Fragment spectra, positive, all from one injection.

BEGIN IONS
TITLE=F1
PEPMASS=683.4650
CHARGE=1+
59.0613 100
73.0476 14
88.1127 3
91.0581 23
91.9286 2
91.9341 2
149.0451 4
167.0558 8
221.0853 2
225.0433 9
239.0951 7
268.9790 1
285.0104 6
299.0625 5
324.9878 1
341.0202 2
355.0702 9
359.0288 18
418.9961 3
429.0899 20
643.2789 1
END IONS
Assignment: Reads as siloxane background ion. Observed at 7.3 min.

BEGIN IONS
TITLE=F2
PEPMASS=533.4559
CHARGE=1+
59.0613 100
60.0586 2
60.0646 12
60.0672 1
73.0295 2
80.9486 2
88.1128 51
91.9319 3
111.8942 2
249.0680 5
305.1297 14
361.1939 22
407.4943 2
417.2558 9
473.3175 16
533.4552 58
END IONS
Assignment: The ion is C32H62NaO4+. Another ion of the same compound would help confirm this. Much of the strong signal is not assigned to this ion. Observed at 7.3 min.

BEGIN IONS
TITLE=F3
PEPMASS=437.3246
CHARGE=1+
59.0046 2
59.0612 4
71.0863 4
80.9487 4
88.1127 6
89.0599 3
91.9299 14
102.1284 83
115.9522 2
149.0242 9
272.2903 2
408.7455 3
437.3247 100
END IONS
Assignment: Fragments with one fitting formula: 102.1284 C6H16N+, 88.1127 C5H14N+. No confident formula. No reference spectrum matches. Observed at 7.3 min.

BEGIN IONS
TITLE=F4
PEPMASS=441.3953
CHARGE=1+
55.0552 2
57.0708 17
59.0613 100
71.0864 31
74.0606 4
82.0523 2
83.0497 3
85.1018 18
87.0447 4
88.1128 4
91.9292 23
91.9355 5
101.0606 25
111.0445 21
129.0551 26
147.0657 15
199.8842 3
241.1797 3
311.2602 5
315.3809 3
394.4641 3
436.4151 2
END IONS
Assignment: C27H53O4+; most likely C27H52O4 as [M+H]+. No structure assigned. Class: Fatty Acyls. Observed at 7.3 min.
Peaks: 57.0708 C4H9+ | 71.0864 C5H11+ | 85.1018 C6H13+ | 87.0447 C4H7O2+ | 101.0606 C5H9O2+ | 111.0445 C6H7O2+ | 129.0551 C6H9O3+ | 147.0657 C6H11O4+ | 311.2602 C19H35O3+ (loss of C8H18O)
Ranked candidates for C27H52O4 [M+H]+: 0.14 CCCCCCCCCCCCCOC(=O)CCCCC(=O)OCCCCCCCC (in silico) | 0.86 something else

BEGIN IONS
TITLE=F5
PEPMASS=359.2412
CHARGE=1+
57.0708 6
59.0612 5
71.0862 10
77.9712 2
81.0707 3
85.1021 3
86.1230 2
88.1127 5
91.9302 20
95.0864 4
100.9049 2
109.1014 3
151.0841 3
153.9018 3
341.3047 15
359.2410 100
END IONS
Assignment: The ion is C17H36NaO6+. Another ion of the same compound would help confirm this. Observed at 7.3 min.

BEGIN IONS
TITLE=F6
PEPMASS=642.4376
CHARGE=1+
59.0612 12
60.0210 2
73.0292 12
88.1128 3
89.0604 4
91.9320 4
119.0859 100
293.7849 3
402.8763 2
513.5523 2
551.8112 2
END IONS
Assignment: Fragments with one fitting formula: 119.0859 C9H11+, 73.0292 C3H5O2+, 59.0612 C2H7N2+. No confident formula. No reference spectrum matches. Observed at 7.3 min.

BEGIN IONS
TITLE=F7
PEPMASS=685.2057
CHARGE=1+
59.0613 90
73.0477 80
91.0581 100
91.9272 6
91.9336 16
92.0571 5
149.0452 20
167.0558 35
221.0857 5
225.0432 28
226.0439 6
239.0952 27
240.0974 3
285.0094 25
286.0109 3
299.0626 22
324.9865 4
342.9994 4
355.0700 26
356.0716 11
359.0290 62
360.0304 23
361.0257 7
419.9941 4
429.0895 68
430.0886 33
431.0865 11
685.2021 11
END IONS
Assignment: Reads as siloxane background ion. Observed at 7.3 min.

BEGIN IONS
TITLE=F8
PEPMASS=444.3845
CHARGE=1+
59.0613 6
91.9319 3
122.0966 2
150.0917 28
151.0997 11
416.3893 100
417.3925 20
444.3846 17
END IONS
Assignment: Best ion formula, uncertain: C29H50NO2+. Another ion of the same compound would help confirm this. Observed at 7.4 min.
Peaks: 150.0917 C9H12NO+ | 151.0997 C9H13NO+• | 416.3893 C28H50NO+ (loss of CO) | 444.3846 C29H50NO2+ precursor

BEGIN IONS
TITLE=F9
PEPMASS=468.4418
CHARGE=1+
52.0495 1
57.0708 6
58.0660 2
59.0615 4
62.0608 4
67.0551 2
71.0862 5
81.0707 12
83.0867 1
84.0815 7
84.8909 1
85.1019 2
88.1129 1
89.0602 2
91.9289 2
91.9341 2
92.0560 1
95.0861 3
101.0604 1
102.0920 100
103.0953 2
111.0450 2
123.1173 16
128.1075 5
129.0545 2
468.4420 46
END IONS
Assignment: Tentative formulas, best first: C29H58NO3+ (score 0.80, explains 84%). Top candidate: [M+H]+ of C29H57NO3. Under C29H58NO3+: main product ions: 128.1075 C7H14NO+, 123.1173 C9H15+, 102.0920 C5H12NO+, 84.0815 C5H10N+, 81.0707 C6H9+, 71.0862 C5H11+, 62.0608 C2H8NO+, 57.0708 C4H9+. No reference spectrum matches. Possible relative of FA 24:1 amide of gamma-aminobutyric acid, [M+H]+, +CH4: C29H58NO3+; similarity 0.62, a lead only. Observed at 7.4 min.

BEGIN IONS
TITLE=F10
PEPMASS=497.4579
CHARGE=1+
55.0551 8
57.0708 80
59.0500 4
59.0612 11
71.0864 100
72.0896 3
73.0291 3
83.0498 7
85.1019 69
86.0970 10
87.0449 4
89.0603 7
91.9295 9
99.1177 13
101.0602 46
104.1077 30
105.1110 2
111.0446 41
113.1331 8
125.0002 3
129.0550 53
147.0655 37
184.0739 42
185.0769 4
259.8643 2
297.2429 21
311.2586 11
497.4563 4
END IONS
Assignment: Fragments with one fitting formula: 113.1331 C8H17+, 104.1077 C5H14NO+, 99.1177 C7H15+, 89.0603 C4H9O2+, 86.0970 C5H12N+, 85.1019 C6H13+, 71.0864 C5H11+, 59.0612 C2H7N2+, 57.0708 C4H9+, 55.0551 C4H7+. Commonly read as 104.1077 (choline), though other structures fit. No confident formula. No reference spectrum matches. Observed at 7.4 min.

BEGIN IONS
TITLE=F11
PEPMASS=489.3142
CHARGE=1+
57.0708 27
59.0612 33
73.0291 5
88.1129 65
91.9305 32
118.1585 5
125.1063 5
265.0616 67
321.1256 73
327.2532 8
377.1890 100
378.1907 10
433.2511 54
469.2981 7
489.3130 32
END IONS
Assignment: C29H46O4P+; most likely C29H45O4P as [M+H]+. No structure assigned. A better scan would help confirm this. Observed at 7.4 min.
Peaks: 57.0708 C4H9+ | 321.1256 C17H22O4P+ (loss of C12H24) | 377.1890 C21H30O4P+ (loss of C8H16) | 433.2511 C25H38O4P+ (loss of C4H8) | 489.3130 C29H46O4P+ precursor
Ranked candidates for C29H45O4P [M+H]+: 0.30 bis(2,4-ditert-butylphenyl) methyl phosphate, COP(=O)(Oc1ccc(C(C)(C)C)cc1C(C)(C)C)Oc1ccc(C(C)(C)C)cc1C(C)(C)C | 0.07 Cc1cc(C(C)(C)C)c(OP(=O)(O)Oc2ccc(C(C)(C)C)cc2C(C)(C)C)c(C(C)(C)C)c1 (in silico) | 0.63 something else

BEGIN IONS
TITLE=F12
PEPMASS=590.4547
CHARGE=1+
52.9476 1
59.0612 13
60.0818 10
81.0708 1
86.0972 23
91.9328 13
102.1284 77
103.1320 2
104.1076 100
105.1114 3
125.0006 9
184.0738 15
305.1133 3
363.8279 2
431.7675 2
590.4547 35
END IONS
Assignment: Likely the lipid LPC O-24:2 (C32H64NO6P, [M+H]+). Observed at 7.5 min.
Peaks: 60.0818 C3H10N+ | 86.0972 C5H12N+ | 102.1284 C6H16N+ | 104.1076 C5H14NO+ | 125.0006 C2H6O4P+ | 590.4547 C32H65NO6P+ precursor

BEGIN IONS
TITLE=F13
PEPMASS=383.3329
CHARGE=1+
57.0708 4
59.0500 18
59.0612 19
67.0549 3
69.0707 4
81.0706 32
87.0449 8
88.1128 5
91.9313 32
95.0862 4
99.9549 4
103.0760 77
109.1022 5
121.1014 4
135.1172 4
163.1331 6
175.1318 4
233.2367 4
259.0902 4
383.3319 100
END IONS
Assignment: Fragments with one fitting formula: 163.1331 C8H19O3+, 135.1172 C10H15+, 109.1022 C8H13+, 95.0862 C7H11+, 88.1128 C5H14N+, 87.0449 C4H7O2+, 81.0706 C6H9+, 69.0707 C5H9+, 59.0612 C2H7N2+, 59.0500 C3H7O+, 57.0708 C4H9+. No confident formula. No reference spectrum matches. Observed at 7.5 min.

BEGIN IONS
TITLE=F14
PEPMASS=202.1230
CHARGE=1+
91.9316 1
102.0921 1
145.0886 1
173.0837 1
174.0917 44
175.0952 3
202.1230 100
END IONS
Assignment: Tentatively 6-ethoxy-2,4-dimethylquinoline, CCOc1ccc2nc(C)cc(C)c2c1 (C13H15NO, [M+H]+). Observed at 7.5 min.
Peaks: 174.0917 C11H12NO+ (loss of C2H4) | 202.1230 C13H16NO+ precursor
Ranked candidates for C13H15NO [M+H]+: 0.67 6-ethoxy-2,4-dimethylquinoline, CCOc1ccc2nc(C)cc(C)c2c1 | 0.33 something else

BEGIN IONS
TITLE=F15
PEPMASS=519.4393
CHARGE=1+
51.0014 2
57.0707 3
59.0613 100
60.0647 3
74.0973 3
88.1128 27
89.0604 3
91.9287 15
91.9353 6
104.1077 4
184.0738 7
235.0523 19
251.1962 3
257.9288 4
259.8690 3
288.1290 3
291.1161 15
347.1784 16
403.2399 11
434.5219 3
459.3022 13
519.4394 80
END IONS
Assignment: The ion is C31H60NaO4+. Another ion of the same compound would help confirm this. Much of the strong signal is not assigned to this ion. Observed at 7.6 min.

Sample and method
Source: Homo sapiens
Instrument: Q-Exactive
Preparation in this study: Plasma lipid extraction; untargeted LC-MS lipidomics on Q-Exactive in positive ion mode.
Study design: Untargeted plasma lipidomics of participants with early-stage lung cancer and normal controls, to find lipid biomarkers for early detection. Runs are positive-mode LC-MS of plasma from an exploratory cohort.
Material: plasma
Method: positive mode LC-MS, Q-Exactive
Clinical group: normal control
Dataset: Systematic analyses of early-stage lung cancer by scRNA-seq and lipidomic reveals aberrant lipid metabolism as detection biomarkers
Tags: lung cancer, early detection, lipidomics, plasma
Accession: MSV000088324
